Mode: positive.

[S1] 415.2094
67.055 10 C5H7+
79.054 12 C6H7+
81.070 12 C6H9+
91.054 12 C7H7+
93.070 13 C7H9+
95.086 11 C7H11+
105.070 8 C8H9+
109.065 12 C7H9O+
117.070 8 C9H9+
118.086 8
119.085 9 C9H11+
129.070 9 C10H9+
131.085 10
143.085 8 C11H11+
145.101 9
323.201 12 C22H27O2+
397.197 14
415.207 100 precursor
Assignment: Ion formula probably C22H32NaO6+. Eluted at 4.0 min.

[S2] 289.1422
81.070 11 C6H9+
91.054 12 C7H7+
93.070 10 C7H9+
105.070 14 C8H9+
117.070 11 C9H9+
119.085 17 C9H11+
131.086 13
133.101 12
145.101 16
147.080 15 C10H11O+
159.080 13 C11H11O+
161.096 11 C11H13O+
169.101 9 C13H13+
173.096 13 C12H13O+
187.112 9 C13H15O+
243.174 10
271.169 28
289.141 100 precursor
Assignment: C15H22NaO4+; most likely C15H22O4 as [M+Na]+. No structure assigned. Eluted at 4.0 min.

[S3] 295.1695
81.070 18 C6H9+
83.049 20 C5H7O+
91.054 13 C7H7+
105.070 13 C8H9+
109.065 18 C7H9O+
111.044 23 C6H7O2+
121.065 17 C8H9O+
133.065 13 C9H9O+
143.086 12 C11H11+
147.080 13 C10H11O+
163.075 15 C10H11O2+
175.075 19 C11H11O2+
181.101 14 C14H13+
211.112 15 C15H15O+
235.149 18 C18H19+
249.164 14 C19H21+
277.161 27
295.170 100 precursor
Assignment: Ion formula probably C20H23O2+. Eluted at 4.0 min.

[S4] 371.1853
79.054 22 C6H7+
81.070 29 C6H9+
91.054 25 C7H7+
93.070 22 C7H9+
95.049 19 C6H7O+
105.070 26 C8H9+
107.049 26 C7H7O+
109.065 34 C7H9O+
117.070 20 C9H9+
121.065 23 C8H9O+
129.070 22 C10H9+
131.086 19
135.080 21
147.080 20 C10H11O+
149.060 22 C9H9O2+
159.081 21 C11H11O+
353.174 43
371.183 100 precursor
Assignment: Ion formula probably C20H28NaO5+. Eluted at 4.0 min.

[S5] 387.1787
57.034 7 C3H5O+
79.054 9 C6H7+
81.070 11 C6H9+
91.054 8 C7H7+
93.070 7 C7H9+
95.049 9 C6H7O+
105.070 7 C8H9+
107.049 9 C7H7O+
109.065 13 C7H9O+
119.085 6 C9H11+
129.055 8 C6H9O3+
129.070 7 C10H9+
131.086 7
137.046 7
147.080 7 C10H11O+
159.081 6 C11H11O+
369.168 14 C20H26NaO5+
387.177 100 precursor
Assignment: Ion formula probably C20H28NaO6+. Eluted at 4.0 min.

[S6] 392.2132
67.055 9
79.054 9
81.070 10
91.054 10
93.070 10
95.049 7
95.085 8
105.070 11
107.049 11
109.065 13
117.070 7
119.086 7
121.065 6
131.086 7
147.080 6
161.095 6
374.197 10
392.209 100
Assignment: Fragments with one fitting formula: 121.065 C8H9O+, 119.086 C9H11+, 117.070 C9H9+, 109.065 C7H9O+, 107.049 C7H7O+, 105.070 C8H9+, 95.085 C7H11+, 95.049 C6H7O+, 93.070 C7H9+, 91.054 C7H7+, 81.070 C6H9+, 79.054 C6H7+, 67.055 C5H7+. Commonly read as 91.054 (benzyl or tropylium), though other structures fit. Eluted at 4.0 min.

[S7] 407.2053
57.034 13 C3H5O+
79.054 19 C6H7+
81.070 24 C6H9+
91.054 16 C7H7+
93.070 20 C7H9+
95.049 15 C6H7O+
105.070 17 C8H9+
107.049 20 C7H7O+
109.065 22 C7H9O+
117.070 14 C9H9+
119.085 13 C9H11+
121.065 15 C8H9O+
131.086 14
135.080 15
137.046 13
147.081 14 C10H11O+
149.096 14 C10H13O+
407.203 100 precursor
Assignment: C20H32NaO7+; most likely C20H32O7 as [M+Na]+. No structure assigned. A better scan would help confirm this. Eluted at 4.0 min.

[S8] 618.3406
60.081 4
86.097 15 C5H12N+
104.107 26 C5H14NO+
125.000 5 C2H6O4P+
184.073 100 C5H15NO4P+
Assignment: Tentatively the lipid PC 22:4;O2 (C30H52NO10P, [M+H]+). A better scan would help confirm this. Eluted at 4.1 min.

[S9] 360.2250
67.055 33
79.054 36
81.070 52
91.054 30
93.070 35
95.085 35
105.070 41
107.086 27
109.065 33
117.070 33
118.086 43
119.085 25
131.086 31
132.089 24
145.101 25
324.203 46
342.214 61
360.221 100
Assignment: C22H31O4+; most likely C22H30O4 as [M+H]+. No structure assigned. What was isolated is the M+1 isotope of that ion. Eluted at 4.1 min.

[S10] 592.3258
60.081 3
86.097 13 C5H12N+
104.107 13 C5H14NO+
125.000 5 C2H6O4P+
184.073 100 C5H15NO4P+
Assignment: [M+H]+ of C28H50NO10P; a weak lead is 2-(prostaglandin H2)-glycero-3-phosphocholine, CCCCCC(O)C=CC1C2CC(OO2)C1CC=CCCCC(=O)OC(CO)COP(=O)([O-])OCC[N+](C)(C)C or something close to it. Eluted at 4.1 min.
Possible structures for C28H50NO10P [M+H]+ (probability): 2-(prostaglandin H2)-glycero-3-phosphocholine, CCCCCC(O)C=CC1C2CC(OO2)C1CC=CCCCC(=O)OC(CO)COP(=O)([O-])OCC[N+](C)(C)C 0.16; 2-(prostaglandin E2)-glycero-3-phosphocholine, CCCCCC(O)C=CC1C(O)CC(=O)C1CC=CCCCC(=O)OC(CO)COP(=O)([O-])OCC[N+](C)(C)C 0.12; something else 0.72

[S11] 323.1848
67.055 52 C5H7+
79.054 46 C6H7+
81.070 100 C6H9+
93.070 65 C7H9+
95.049 69 C6H7O+
95.086 53 C7H11+
99.081 45 C6H11O+
105.070 40 C8H9+
107.086 53 C8H11+
109.065 63 C7H9O+
119.086 48 C9H11+
131.086 42
133.101 38
137.060 58 C8H9O2+
167.086 38 C13H11+
181.101 41
195.117 47 C15H15+
305.189 52
Assignment: Ion formula probably C18H27O5+. Eluted at 4.1 min.

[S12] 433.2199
67.055 11 C5H7+
79.054 11 C6H7+
81.070 16 C6H9+
91.054 12 C7H7+
93.070 14 C7H9+
95.086 11 C7H11+
105.070 13 C8H9+
107.086 8 C8H11+
109.065 9 C7H9O+
117.070 9 C9H9+
119.085 10 C9H11+
129.070 8 C10H9+
131.086 12
133.101 9
145.101 7
147.080 7 C10H11O+
341.210 7 C22H29O3+
433.219 100 precursor
Assignment: Ion formula probably C22H34NaO7+. This ion alone may not settle the call. Eluted at 4.1 min.

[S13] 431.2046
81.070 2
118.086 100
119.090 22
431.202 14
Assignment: Ion formula probably C22H32NaO7+. This ion alone may not settle the call. Some main peaks are unassigned, so the spectrum may be mixed. Eluted at 4.1 min.

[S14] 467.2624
57.034 18 C3H5O+
67.055 22 C5H7+
69.070 19 C5H9+
79.054 25 C6H7+
81.034 18 C5H5O+
81.070 23 C6H9+
91.054 30 C7H7+
93.070 66 C7H9+
95.085 19 C7H11+
105.070 19 C8H9+
118.086 100
119.085 16 C9H11+
133.101 21
135.080 20
137.046 18
143.070 19 C7H11O3+
161.096 22 C11H13O+
467.265 42 precursor
Assignment: Ion formula probably C23H40NaO8+. A better scan would help confirm this. Eluted at 4.1 min.

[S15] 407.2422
57.034 60 C3H5O+
67.055 56 C5H7+
79.054 83 C6H7+
81.070 97 C6H9+
91.054 75 C7H7+
93.070 83 C7H9+
95.049 65 C6H7O+
95.085 65 C7H11+
105.070 82 C8H9+
107.049 83 C7H7O+
109.065 92 C7H9O+
121.065 77 C8H9O+
129.055 100 C6H9O3+
131.085 60
133.065 62 C9H9O+
135.080 62
137.060 55 C8H9O2+
147.080 65 C10H11O+
Assignment: C23H35O6+; most likely C23H34O6 as [M+H]+. No structure assigned. Eluted at 4.2 min.

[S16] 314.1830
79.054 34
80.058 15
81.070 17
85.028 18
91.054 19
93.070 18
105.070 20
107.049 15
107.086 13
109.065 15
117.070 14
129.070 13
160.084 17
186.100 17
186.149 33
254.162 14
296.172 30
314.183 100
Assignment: The ion is C20H25O3+. What was isolated is the M+1 isotope of that ion. Eluted at 4.2 min.

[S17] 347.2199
79.054 79 C6H7+
81.070 100 C6H9+
91.054 76 C7H7+
93.070 81 C7H9+
97.065 83 C6H9O+
105.070 82 C8H9+
107.049 74 C7H7O+
109.065 100 C7H9O+
119.085 68 C9H11+
121.065 93 C8H9O+
123.080 69 C8H11O+
131.085 79
147.080 63 C10H11O+
161.096 68 C11H13O+
163.075 83 C10H11O2+
177.091 70 C11H13O2+
311.164 62
329.175 85
Assignment: Ion formula probably C19H32NaO4+. This ion alone may not settle the call. Eluted at 4.2 min.

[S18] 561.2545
69.070 62 C5H9+
81.070 14 C6H9+
83.086 17 C6H11+
95.085 23 C7H11+
105.070 14 C8H9+
107.086 23 C8H11+
109.101 12 C8H13+
121.101 12
133.101 23
135.117 12 C10H15+
145.101 24
147.117 40 C11H15+
159.117 24 C12H15+
161.132 100 C12H17+
213.164 12 C16H21+
241.195 18 C18H25+
255.211 49 C19H27+
353.178 56 C19H29O4S+
Assignment: Ion formula probably C27H45O8S2+. Class: Steroids and steroid derivatives. Eluted at 4.2 min.

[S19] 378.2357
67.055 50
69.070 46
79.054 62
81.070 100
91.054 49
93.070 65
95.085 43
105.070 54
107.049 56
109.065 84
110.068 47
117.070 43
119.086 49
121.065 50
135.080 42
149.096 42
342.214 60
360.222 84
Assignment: Neutral losses: 2 H2O to 342.214. Fragments with one fitting formula: 149.096 C10H13O+, 121.065 C8H9O+, 119.086 C9H11+, 117.070 C9H9+, 109.065 C7H9O+, 107.049 C7H7O+, 105.070 C8H9+, 95.085 C7H11+, 93.070 C7H9+, 91.054 C7H7+, 81.070 C6H9+, 79.054 C6H7+, 69.070 C5H9+, 67.055 C5H7+. Commonly read as 91.054 (benzyl or tropylium), though other structures fit. Eluted at 4.2 min.

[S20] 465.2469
57.034 38 C3H5O+
67.055 27 C5H7+
79.054 33 C6H7+
81.070 47 C6H9+
91.054 33 C7H7+
93.070 37 C7H9+
95.049 25 C6H7O+
105.070 28 C8H9+
109.065 100 C7H9O+
118.086 30
119.085 26 C9H11+
121.065 40 C8H9O+
131.085 27
135.080 32
137.046 37
137.060 46 C8H9O2+
181.086 60 C10H13O3+
465.247 54 precursor
Assignment: Ion formula probably C25H37O8+. Eluted at 4.3 min.

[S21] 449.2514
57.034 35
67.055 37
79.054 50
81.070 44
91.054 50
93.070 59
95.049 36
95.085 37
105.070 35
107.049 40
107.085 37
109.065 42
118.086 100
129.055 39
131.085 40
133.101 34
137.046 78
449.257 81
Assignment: Fragments with one fitting formula: 137.046 C5H5N4O+, 129.055 C6H9O3+, 118.086 C5H12NO2+, 109.065 C7H9O+, 107.085 C8H11+, 107.049 C7H7O+, 105.070 C8H9+, 95.085 C7H11+, 95.049 C6H7O+, 93.070 C7H9+, 91.054 C7H7+, 81.070 C6H9+, 79.054 C6H7+, 67.055 C5H7+, 57.034 C3H5O+. Commonly read as 91.054 (benzyl or tropylium), though other structures fit. Eluted at 4.3 min.

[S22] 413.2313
57.034 30 C3H5O+
69.070 27 C5H9+
79.054 80 C6H7+
81.070 100 C6H9+
91.054 48 C7H7+
93.070 56 C7H9+
95.049 30 C6H7O+
105.070 47 C8H9+
107.049 37 C7H7O+
107.085 49 C8H11+
109.065 31 C7H9O+
119.085 30 C9H11+
129.055 34 C6H9O3+
129.070 34 C10H9+
131.085 35
133.065 33 C9H9O+
321.185 37 C22H25O2+
413.237 36 precursor
Assignment: Ion formula probably C25H33O5+. Eluted at 4.3 min.

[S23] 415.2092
67.055 8 C5H7+
79.054 11 C6H7+
81.070 9 C6H9+
91.054 11 C7H7+
93.070 11 C7H9+
95.085 8 C7H11+
105.070 9 C8H9+
107.049 8 C7H7O+
107.085 8 C8H11+
117.070 8 C9H9+
119.085 8 C9H11+
129.070 8 C10H9+
131.085 8
145.101 7
169.101 6 C13H13+
323.200 8 C22H27O2+
397.197 10 C22H30NaO5+
415.207 100 precursor
Assignment: Ion formula probably C22H32NaO6+. Eluted at 4.4 min.

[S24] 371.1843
79.054 11 C6H7+
81.070 14 C6H9+
91.054 9 C7H7+
93.070 13 C7H9+
105.070 13 C8H9+
107.049 12 C7H7O+
109.065 16 C7H9O+
117.070 9 C9H9+
119.085 9 C9H11+
131.085 12
133.065 9 C9H9O+
135.080 9
137.045 16
147.080 11 C10H11O+
159.080 9 C11H11O+
173.096 9 C12H13O+
353.173 11 C20H26NaO4+
371.183 100 precursor
Assignment: Ion formula probably C20H28NaO5+. Eluted at 4.4 min.

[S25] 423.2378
55.055 25 C4H7+
79.054 35 C6H7+
81.070 36 C6H9+
83.049 97 C5H7O+
91.054 30 C7H7+
93.070 36 C7H9+
95.086 32 C7H11+
105.070 30 C8H9+
107.049 28 C7H7O+
109.065 29 C7H9O+
121.065 35 C8H9O+
129.055 63 C6H9O3+
131.085 25
135.080 30
137.060 29 C8H9O2+
147.080 27 C10H11O+
181.086 25 C10H13O3+
423.237 100 precursor
Assignment: Ion formula probably C23H35O7+. Eluted at 4.4 min.

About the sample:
Source given for the study: environmental samples
Instrument: Q Exactive
Study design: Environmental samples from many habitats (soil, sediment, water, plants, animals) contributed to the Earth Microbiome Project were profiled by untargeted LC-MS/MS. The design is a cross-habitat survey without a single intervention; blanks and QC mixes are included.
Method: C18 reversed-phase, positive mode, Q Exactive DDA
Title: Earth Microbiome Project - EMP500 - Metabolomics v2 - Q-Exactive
